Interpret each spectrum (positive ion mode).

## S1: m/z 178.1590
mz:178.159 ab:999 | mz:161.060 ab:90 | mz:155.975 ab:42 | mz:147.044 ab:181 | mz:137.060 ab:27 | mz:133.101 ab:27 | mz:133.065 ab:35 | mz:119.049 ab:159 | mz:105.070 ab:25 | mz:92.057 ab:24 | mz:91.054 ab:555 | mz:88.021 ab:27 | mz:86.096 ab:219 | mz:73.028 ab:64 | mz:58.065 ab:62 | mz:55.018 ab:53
Likely formula C12H20N ([M]+, ion C12H20N+). Retention 1.0 min.
Fragment ions: 58.065 C3H8N+ | 86.096 C5H12N+ | 91.054 C7H7+ | 105.070 C8H9+ | 133.101 C10H13+ | 178.159 C12H20N+ precursor
Ranked candidates for C12H20N [M]+: benzyl-dimethyl-propylazanium, CCC[N+](C)(C)Cc1ccccc1 (43%) | benzyl-diethyl-methylazanium, CC[N+](C)(CC)Cc1ccccc1 (3%) | none of these (54%)

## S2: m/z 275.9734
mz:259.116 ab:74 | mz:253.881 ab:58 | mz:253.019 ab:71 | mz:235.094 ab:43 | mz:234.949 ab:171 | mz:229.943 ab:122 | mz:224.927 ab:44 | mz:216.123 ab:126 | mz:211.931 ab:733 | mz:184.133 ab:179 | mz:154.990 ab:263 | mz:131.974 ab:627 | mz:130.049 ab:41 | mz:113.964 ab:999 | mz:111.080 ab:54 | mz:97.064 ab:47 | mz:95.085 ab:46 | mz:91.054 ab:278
Likely inorganic or metal-containing ion. Retention 1.1 min.

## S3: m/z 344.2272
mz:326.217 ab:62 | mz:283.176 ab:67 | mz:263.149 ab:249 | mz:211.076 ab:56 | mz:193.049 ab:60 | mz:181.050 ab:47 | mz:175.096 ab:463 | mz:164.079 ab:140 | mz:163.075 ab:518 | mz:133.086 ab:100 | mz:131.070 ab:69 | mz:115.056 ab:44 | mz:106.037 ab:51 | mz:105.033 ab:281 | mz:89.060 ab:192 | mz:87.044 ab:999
[M+NH4]+ of C14H30O8, probably heptaethylene glycol, OCCOCCOCCOCCOCCOCCOCCO. Retention 1.1 min.
Fragment ions: 87.044 C4H7O2+ | 89.060 C4H9O2+ (*CCOCCO) | 105.033 C7H5O+ | 131.070 C6H11O3+ | 133.086 C6H13O3+ (*CCOCCOCCO) | 163.075 C10H11O2+ | 175.096 C8H15O4+ | 263.149 C12H23O6+ | 283.176 C12H27O7+ (*OCCOCCOCCOCCOCCOCCO) | 326.217 C14H32NO7+
Ranked candidates for C14H30O8 [M+NH4]+: heptaethylene glycol, OCCOCCOCCOCCOCCOCCOCCO (77%) | none of these (23%)

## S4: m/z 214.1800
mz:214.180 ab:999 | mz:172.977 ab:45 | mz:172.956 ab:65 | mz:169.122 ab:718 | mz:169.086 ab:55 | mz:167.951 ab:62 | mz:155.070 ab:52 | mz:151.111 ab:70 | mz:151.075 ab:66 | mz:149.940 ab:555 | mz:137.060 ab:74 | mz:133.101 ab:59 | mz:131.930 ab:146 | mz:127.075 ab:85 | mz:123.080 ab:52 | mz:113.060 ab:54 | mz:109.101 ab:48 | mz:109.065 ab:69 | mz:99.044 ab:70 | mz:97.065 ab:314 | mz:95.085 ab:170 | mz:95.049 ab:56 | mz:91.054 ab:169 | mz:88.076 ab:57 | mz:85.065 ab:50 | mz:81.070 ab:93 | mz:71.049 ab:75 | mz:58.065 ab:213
Likely formula C12H23NO2 ([M+H]+, ion C12H24NO2+). Retention 1.1 min.
Fragment ions: 58.065 C3H8N+ | 71.049 C4H7O+ | 81.070 C6H9+ | 85.065 C5H9O+ | 88.076 C4H10NO+ | 91.054 C7H7+ | 95.049 C6H7O+ | 95.085 C7H11+ | 97.065 C6H9O+ | 99.044 C5H7O2+ | 109.065 C7H9O+ | 109.101 C8H13+ | 113.060 C6H9O2+ | 127.075 C7H11O2+ | 133.101 C10H13+ | 151.111 C10H15O+ | 169.122 C10H17O2+ | 214.180 C12H24NO2+ precursor

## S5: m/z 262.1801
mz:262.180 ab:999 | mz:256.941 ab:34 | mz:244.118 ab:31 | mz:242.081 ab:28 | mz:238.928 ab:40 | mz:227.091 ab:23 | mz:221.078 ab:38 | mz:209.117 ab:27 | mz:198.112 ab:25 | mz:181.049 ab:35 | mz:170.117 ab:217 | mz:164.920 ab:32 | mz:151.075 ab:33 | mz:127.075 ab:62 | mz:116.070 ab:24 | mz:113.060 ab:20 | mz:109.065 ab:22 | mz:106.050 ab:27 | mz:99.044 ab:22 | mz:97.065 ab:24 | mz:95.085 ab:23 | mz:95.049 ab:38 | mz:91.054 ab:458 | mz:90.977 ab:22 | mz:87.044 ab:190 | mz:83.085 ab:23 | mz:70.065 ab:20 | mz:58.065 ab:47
Ion formula probably C16H24NO2+. Another ion of the same compound would help confirm this. Retention 1.1 min.
Fragment ions: 58.065 C3H8N+ | 70.065 C4H8N+ | 83.085 C6H11+ | 87.044 C4H7O2+ | 91.054 C7H7+ | 95.049 C6H7O+ | 95.085 C7H11+ | 97.065 C6H9O+ | 99.044 C5H7O2+ | 109.065 C7H9O+ | 113.060 C6H9O2+ | 116.070 C5H10NO2+ | 127.075 C7H11O2+ | 151.075 C9H11O2+ | 170.117 C9H16NO2+ | 262.180 C16H24NO2+ precursor

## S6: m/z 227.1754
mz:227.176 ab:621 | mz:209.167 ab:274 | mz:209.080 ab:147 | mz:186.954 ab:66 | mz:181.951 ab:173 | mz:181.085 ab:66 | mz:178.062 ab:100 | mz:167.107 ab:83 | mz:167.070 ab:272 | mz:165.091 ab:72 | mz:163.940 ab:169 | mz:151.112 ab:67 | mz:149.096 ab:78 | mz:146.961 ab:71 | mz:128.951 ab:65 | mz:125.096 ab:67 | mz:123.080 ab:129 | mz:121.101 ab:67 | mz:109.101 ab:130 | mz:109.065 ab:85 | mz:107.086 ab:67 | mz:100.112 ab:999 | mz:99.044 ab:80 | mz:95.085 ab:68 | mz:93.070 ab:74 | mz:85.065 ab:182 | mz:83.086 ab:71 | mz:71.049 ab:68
Ion formula probably C12H23N2O2+. Retention 1.2 min.
Fragment ions: 71.049 C4H7O+ | 83.086 C6H11+ | 85.065 C5H9O+ | 93.070 C7H9+ | 95.085 C7H11+ | 99.044 C5H7O2+ | 100.112 C6H14N+ | 107.086 C8H11+ | 109.065 C7H9O+ | 109.101 C8H13+ | 121.101 C9H13+ | 123.080 C8H11O+ | 125.096 C8H13O+ | 149.096 C10H13O+ | 151.112 C10H15O+ | 167.107 C10H15O2+ | 227.176 C12H23N2O2+ precursor

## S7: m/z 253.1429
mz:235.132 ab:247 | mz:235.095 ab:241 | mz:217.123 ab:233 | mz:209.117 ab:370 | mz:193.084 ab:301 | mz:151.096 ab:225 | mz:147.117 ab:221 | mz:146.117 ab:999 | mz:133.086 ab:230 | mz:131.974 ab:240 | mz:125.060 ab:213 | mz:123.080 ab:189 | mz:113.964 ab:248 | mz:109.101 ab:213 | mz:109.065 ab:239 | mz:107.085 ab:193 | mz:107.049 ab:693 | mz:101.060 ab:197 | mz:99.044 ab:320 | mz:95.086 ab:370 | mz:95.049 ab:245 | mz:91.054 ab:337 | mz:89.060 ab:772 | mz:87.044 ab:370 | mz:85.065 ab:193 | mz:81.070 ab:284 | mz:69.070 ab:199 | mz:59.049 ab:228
Composition C14H21O4+; not identified further. Retention 1.2 min.
Fragment ions: 59.049 C3H7O+ | 69.070 C5H9+ | 81.070 C6H9+ | 85.065 C5H9O+ | 87.044 C4H7O2+ | 91.054 C7H7+ | 95.049 C6H7O+ | 95.086 C7H11+ | 99.044 C5H7O2+ | 101.060 C5H9O2+ | 107.049 C7H7O+ | 107.085 C8H11+ | 109.065 C7H9O+ | 109.101 C8H13+ | 123.080 C8H11O+ | 125.060 C7H9O2+ | 147.117 C11H15+ | 151.096 C6H15O4+ | 209.117 C12H17O3+ | 235.132 C14H19O3+

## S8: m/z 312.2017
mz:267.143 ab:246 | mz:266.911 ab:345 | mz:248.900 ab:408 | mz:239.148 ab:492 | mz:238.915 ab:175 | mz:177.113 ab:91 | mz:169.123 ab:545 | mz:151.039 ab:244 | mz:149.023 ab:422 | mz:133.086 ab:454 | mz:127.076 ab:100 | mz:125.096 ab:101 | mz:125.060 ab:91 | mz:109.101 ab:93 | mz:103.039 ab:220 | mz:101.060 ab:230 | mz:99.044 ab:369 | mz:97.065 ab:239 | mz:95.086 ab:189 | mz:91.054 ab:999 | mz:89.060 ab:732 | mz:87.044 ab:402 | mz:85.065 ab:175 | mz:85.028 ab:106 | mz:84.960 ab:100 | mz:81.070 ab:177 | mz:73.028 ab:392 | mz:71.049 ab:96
Likely formula C13H26O7 ([M+NH4]+, ion C13H30NO7+). Retention 1.2 min.
Fragment ions: 71.049 C4H7O+ | 73.028 C3H5O2+ | 81.070 C6H9+ | 85.028 C4H5O2+ | 85.065 C5H9O+ | 87.044 C4H7O2+ | 89.060 C4H9O2+ | 91.054 C7H7+ | 95.086 C7H11+ | 97.065 C6H9O+ | 99.044 C5H7O2+ | 101.060 C5H9O2+ | 103.039 C4H7O3+ | 109.101 C8H13+ | 125.060 C7H9O2+ | 125.096 C8H13O+ | 127.076 C7H11O2+ | 133.086 C6H13O3+ | 151.039 C8H7O3+ | 169.123 C10H17O2+ | 177.113 C8H17O4+ | 239.148 C10H23O6+ | 267.143 C11H23O7+

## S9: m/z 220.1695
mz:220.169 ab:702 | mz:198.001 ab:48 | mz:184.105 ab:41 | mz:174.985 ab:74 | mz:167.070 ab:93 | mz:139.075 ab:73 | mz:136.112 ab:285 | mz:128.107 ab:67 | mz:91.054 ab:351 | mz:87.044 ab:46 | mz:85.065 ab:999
Ion formula probably C14H22NO+. The call may need more than this one scan. Retention 1.3 min.
Fragment ions: 85.065 C5H9O+ | 91.054 C7H7+ | 128.107 C7H14NO+ | 136.112 C9H14N+ | 220.169 C14H22NO+ precursor
Ranked candidates: CC(=O)CCC[N+](C)(C)Cc1ccccc1 as [M]+ (in silico) (10%) | 5-[benzyl(ethyl)amino]pentan-2-one, CCN(CCCC(C)=O)Cc1ccccc1 as [M+H]+ (8%) | none of these (82%)

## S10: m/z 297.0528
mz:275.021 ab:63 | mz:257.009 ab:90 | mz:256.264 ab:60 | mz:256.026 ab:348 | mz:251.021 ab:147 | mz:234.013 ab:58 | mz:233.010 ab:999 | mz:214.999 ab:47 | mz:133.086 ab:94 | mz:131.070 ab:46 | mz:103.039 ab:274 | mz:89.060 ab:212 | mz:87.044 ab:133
Fragments with one fitting formula: 103.039 C4H7O3+, 89.060 C4H9O2+, 87.044 C4H7O2+. Often a marker: 89.060 (polyethylene glycol unit); isomers are possible. Retention 1.4 min.

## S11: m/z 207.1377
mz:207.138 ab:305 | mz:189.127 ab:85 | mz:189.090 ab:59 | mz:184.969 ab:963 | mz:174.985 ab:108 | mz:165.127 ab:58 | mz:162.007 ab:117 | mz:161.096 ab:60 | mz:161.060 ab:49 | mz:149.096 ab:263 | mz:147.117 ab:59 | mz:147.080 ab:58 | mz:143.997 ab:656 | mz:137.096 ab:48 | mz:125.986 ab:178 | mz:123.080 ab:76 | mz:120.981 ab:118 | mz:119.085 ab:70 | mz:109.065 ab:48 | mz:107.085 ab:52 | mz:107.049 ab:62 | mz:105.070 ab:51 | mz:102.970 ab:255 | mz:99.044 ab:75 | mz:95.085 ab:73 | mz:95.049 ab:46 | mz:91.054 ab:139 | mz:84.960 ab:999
Composition C13H19O2+; not identified further. A better scan would help confirm this. Much of the strong signal is not assigned to this ion. Retention 1.4 min.

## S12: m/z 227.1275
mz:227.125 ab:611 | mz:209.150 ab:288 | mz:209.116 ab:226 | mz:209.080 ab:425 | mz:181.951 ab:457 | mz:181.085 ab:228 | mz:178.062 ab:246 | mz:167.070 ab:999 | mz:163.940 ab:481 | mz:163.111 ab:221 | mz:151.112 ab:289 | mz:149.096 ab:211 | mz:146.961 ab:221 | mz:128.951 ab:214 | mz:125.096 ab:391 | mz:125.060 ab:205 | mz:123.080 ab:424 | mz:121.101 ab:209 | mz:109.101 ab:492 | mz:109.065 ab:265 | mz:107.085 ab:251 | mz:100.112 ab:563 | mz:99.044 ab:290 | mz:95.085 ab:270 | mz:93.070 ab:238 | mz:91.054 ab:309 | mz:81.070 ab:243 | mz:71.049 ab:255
Mass differences fit H2O to 209.116, C2H6O to 181.085, C5H8O4 to 95.085, C6H10O4 to 81.070. Fragments with one fitting formula: 163.111 C11H15O+, 151.112 C10H15O+, 149.096 C10H13O+, 125.096 C8H13O+, 125.060 C7H9O2+, 123.080 C8H11O+, 121.101 C9H13+, 109.101 C8H13+, 109.065 C7H9O+, 107.085 C8H11+, 99.044 C5H7O2+, 95.085 C7H11+, 93.070 C7H9+, 91.054 C7H7+, 81.070 C6H9+, 71.049 C4H7O+. Often a marker: 91.054 (benzyl or tropylium); isomers are possible. Retention 1.5 min.

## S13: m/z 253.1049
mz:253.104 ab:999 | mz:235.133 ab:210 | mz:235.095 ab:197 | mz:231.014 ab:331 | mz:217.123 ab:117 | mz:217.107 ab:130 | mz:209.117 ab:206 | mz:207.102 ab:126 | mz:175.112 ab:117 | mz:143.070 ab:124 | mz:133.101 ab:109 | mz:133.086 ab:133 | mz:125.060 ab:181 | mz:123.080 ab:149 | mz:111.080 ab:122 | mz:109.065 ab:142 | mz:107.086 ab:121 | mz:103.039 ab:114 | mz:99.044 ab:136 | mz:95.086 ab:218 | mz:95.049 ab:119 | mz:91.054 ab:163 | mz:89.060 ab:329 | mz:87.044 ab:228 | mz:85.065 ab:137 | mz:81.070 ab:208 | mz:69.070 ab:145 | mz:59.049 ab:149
Ion formula probably C11H18NaO5+. A better scan would help confirm this. Retention 1.6 min.
Fragment ions: 59.049 C3H7O+ | 69.070 C5H9+ | 81.070 C6H9+ | 85.065 C5H9O+ | 87.044 C4H7O2+ | 89.060 C4H9O2+ | 91.054 C7H7+ | 95.049 C6H7O+ | 95.086 C7H11+ | 99.044 C5H7O2+ | 103.039 C4H7O3+ | 107.086 C8H11+ | 109.065 C7H9O+ | 111.080 C7H11O+ | 123.080 C8H11O+ | 125.060 C7H9O2+ | 133.086 C6H13O3+ | 133.101 C10H13+ | 143.070 C7H11O3+ | 217.107 C10H17O5+ | 253.104 C11H18NaO5+ precursor

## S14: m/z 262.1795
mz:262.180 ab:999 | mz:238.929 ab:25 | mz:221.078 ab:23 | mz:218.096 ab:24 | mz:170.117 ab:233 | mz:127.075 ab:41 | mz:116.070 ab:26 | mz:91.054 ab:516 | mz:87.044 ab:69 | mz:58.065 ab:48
Likely formula C16H24NO2 ([M]+, ion C16H24NO2+). Retention 1.6 min.
Fragment ions: 58.065 C3H8N+ | 87.044 C4H7O2+ | 91.054 C7H7+ | 116.070 C5H10NO2+ | 127.075 C7H11O2+ | 170.117 C9H16NO2+ | 262.180 C16H24NO2+ precursor

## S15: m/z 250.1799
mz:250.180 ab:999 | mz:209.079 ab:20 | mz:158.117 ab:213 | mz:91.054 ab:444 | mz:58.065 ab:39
Likely formula C15H24NO2 ([M]+, ion C15H24NO2+). Likely class: Benzene and substituted derivatives. Retention 1.6 min.
Fragment ions: 58.065 C3H8N+ | 91.054 C7H7+ | 158.117 C8H16NO2+ | 250.180 C15H24NO2+ precursor
Ranked candidates for C15H24NO2 [M]+: C[N+](C)(CCCCCC(=O)O)Cc1ccccc1 (in silico) (23%) | none of these (77%)

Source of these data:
Source given for the study: built environment
Mass spectrometer: Q Exactive
Run details: material: plastic surface swab; surface location: water_fountain; setting: research building; method: C18 positive ESI Q Exactive Plus; extract: 50% ethanol
Data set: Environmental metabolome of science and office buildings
